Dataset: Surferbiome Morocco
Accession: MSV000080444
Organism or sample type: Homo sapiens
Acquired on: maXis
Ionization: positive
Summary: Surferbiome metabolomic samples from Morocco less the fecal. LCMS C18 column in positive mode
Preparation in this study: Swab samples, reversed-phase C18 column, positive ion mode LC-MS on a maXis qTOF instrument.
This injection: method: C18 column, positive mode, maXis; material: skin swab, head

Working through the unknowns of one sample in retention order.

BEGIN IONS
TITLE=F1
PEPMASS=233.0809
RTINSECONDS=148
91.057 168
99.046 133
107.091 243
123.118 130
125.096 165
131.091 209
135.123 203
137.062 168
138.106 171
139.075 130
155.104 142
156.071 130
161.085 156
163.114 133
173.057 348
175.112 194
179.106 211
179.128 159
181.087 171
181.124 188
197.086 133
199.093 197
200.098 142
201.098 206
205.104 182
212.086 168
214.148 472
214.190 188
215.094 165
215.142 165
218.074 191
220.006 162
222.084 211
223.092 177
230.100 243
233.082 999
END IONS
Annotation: Tentative composition C13H13O4+. Possibly formed in the source. Some main peaks are unassigned, so the spectrum may be mixed.

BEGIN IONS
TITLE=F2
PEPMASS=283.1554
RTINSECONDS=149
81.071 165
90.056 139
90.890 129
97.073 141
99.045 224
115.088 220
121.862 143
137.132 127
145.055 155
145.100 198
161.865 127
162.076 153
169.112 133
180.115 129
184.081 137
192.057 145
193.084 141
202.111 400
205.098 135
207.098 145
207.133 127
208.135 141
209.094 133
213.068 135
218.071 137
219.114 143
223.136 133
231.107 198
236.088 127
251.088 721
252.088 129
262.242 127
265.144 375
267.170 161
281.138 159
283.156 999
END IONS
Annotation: Tentative composition C15H23O5+. This scan alone may not settle the call. Some main peaks are unassigned, so the spectrum may be mixed.

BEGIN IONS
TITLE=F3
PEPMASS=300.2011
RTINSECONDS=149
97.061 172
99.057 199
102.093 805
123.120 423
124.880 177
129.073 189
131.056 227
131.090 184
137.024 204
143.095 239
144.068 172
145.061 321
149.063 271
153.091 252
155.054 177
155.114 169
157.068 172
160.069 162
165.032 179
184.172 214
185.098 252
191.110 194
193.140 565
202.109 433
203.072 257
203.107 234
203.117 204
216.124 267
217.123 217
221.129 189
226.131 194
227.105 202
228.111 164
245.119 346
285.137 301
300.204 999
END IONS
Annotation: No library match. No confident formula. By mass alone: 123.120 C9H15+, 99.057 C4H7N2O+.
